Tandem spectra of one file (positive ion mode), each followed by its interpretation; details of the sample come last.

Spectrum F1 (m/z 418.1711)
strong (>30%): 383.1337 365.1234 [C18H21O8+ (2 H2O + NH3 lost)] 355.1389 [C17H23O8+ (CH5NO2 lost)] 355.1015 347.1128 [C18H19O7+ (H9NO3 lost)] 337.1283 337.0914 319.1178 [C17H19O6+ (CH9NO4 lost)] 301.1071 [C17H17O5+] 291.1227 [C16H19O5+]
Interpretation: C18H28NO10+; most likely C18H24O10 as [M+NH4]+. No structure assigned. Estimated probability 0.97. Retention 3.5 min.

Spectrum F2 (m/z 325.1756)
strong (>30%): 325.1760 [C16H25N2O5+ (precursor)] 251.1391 [C13H19N2O3+ (C3H6O2 lost)]
medium (5-30%): 310.1523 307.1263 266.1625 [C14H22N2O3+•]
weak (<5%): 308.1136 295.1283 279.1314 261.1142 124.0761 [C7H10NO+]
Interpretation: Ion formula probably C16H25N2O5+. Estimated probability 0.69. Retention 3.6 min.

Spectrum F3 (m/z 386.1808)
strong (>30%): 369.1182 351.1448 [C18H23O7+ (H2O + NH3 lost)] 351.1078 333.1341 [C18H21O6+ (2 H2O + NH3 lost)] 333.0968 323.1129 [C16H19O7+ (C2H9NO lost)] 305.1386 [C17H21O5+ (CH7NO3 lost)] 305.1024 [C16H17O6+ (C2H11NO2 lost)] 287.1282 [C17H19O4+ (CH9NO4 lost)] 287.0918 [C16H15O5+ (C2H13NO3 lost)]
Interpretation: C18H28NO8+; most likely C18H24O8 as [M+NH4]+. No structure assigned. Estimated probability 0.99. Retention 3.6 min.

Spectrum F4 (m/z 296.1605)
strong (>30%): 296.1602 [C14H22N3O4+ (precursor)]
medium (5-30%): 278.1031 162.1026 [C9H12N3+] 103.0394 [C4H7O3+]
weak (<5%): 278.1414 250.1072 236.1641 234.1121 89.0602 87.0446 [C4H7O2+]
Interpretation: Ion formula probably C14H22N3O4+. This ion alone may not settle the call. Estimated probability 0.88. Retention 3.6 min.

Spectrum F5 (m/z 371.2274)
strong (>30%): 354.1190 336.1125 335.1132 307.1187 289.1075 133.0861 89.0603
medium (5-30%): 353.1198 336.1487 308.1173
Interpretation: Ion formula probably C16H35O9+. Some main peaks are unassigned, so the spectrum may be mixed. Retention 3.6 min.

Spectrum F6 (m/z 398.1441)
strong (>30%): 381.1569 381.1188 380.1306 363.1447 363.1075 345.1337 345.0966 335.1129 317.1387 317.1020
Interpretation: Composition C18H24NO9+; not identified further. Retention 3.7 min.

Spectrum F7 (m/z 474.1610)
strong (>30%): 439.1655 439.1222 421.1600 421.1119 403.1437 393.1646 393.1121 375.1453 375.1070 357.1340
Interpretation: Composition C20H28NO12+; not identified further. Retention 3.7 min.

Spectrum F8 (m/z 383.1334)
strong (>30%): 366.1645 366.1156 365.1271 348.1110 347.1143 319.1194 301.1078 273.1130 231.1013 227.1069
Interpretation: Losses from the precursor: 2 H2O to 347.1143, CH2O2 + H2O to 319.1194. Retention 3.7 min.

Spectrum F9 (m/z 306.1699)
strong (>30%): 306.1708 [C17H24NO4+ (precursor)]
medium (5-30%): 288.1603 [C17H22NO3+ (H2O lost)] 274.1440 [C16H20NO3+ (CH4O lost)] 256.1331 [C16H18NO2+ (CH6O2 lost)] 228.1381 [C15H18NO+ (C2H6O3 lost)] 96.0813 [C6H10N+]
weak (<5%): 288.1255 288.0903 260.1643 260.1284 [C15H18NO3+ (C2H6O lost)]
Interpretation: C17H24NO4+; most likely C17H23NO4 as [M+H]+. No structure assigned. Estimated probability 0.87. Retention 3.7 min.

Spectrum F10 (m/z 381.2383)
strong (>30%): 381.2394 [C20H33N2O5+ (precursor)] 105.0703 [C8H9+]
medium (5-30%): 246.1853 [C16H24NO+] 229.1587 [C16H21O+] 211.1481 201.1639 [C15H21+] 145.1012 119.0858 [C9H11+] 109.1015 [C8H13+] 95.0860 [C7H11+]
Interpretation: Ion formula probably C20H33N2O5+. This ion alone may not settle the call. Estimated probability 0.74. Retention 3.8 min.

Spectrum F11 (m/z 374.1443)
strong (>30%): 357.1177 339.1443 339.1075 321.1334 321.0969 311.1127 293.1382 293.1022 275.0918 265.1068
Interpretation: C16H24NO9+; most likely C16H20O9 as [M+NH4]+. No structure assigned. Retention 3.8 min.

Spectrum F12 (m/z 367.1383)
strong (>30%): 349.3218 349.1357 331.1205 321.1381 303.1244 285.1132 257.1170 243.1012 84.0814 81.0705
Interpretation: Losses from the precursor: CH2O2 + H2O to 303.1244. Small ions: 84.0814 C5H10N+, 81.0705 C6H9+. Retention 3.8 min.

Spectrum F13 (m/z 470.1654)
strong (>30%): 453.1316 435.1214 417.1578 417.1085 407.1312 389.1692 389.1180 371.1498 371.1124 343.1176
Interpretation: Ion formula probably C21H28NO11+. Retention 3.8 min.

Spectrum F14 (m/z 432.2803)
strong (>30%): 133.0860 89.0602 [C4H9O2+ (*CCOCCO)]
medium (5-30%): 415.2535 177.1122 [C8H17O4+ (*CCOCCOCCOCCO)] 87.0446 [C4H7O2+]
weak (<5%): 371.2273 327.2012 283.1751 221.1383 131.0704
Interpretation: Likely Nonaethylene glycol, OCCOCCOCCOCCOCCOCCOCCOCCOCCO (C18H38O10, [M+NH4]+). Estimated probability 0.88. Retention 3.9 min.
Structure candidates for C18H38O10 [M+NH4]+, most likely first: Nonaethylene glycol, OCCOCCOCCOCCOCCOCCOCCOCCOCCO (88%) | not listed (12%)

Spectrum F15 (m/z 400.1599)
strong (>30%): 383.1341 [C18H23O9+ (NH3 lost)] 365.1609 365.1229 347.1496 347.1123 337.1284 [C17H21O7+ (CH5NO2 lost)] 319.1177 [C17H19O6+ (CH7NO3 lost)] 301.1071 [C17H17O5+ (CH9NO4 lost)] 273.1122 [C16H17O4+]
medium (5-30%): 291.1229 [C16H19O5+]
Interpretation: C18H26NO9+; most likely C18H22O9 as [M+NH4]+. No structure assigned. Estimated probability 0.99. Retention 3.9 min.

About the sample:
Instrument: Q Exactive
Study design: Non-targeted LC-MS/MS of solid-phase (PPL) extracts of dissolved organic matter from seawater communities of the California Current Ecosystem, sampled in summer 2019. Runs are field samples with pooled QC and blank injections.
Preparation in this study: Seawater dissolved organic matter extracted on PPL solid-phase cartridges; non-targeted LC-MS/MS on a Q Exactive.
Run type: pooled QC
Dataset: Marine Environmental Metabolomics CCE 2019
